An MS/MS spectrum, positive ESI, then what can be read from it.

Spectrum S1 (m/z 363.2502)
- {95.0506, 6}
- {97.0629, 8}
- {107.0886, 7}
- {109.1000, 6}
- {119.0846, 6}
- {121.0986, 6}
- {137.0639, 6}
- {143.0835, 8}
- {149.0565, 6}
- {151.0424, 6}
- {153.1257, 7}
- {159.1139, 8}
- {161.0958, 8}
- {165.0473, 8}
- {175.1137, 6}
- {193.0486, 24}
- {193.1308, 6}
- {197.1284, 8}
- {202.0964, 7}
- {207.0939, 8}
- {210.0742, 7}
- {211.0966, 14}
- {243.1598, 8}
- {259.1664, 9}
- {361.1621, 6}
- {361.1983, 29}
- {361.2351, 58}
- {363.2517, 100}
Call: Ion formula probably C20H36NaO4+. Retention 293 s.

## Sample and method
Study organism: Chordata
Acquired on: maXis
This injection: material: feces (bile acid extract); health: no disease reported; extract: methanol (100%); animal group: amphibian; method: C18 reverse phase, ESI positive, maXis Impact HD
Project: TEST Bile Acids
MassIVE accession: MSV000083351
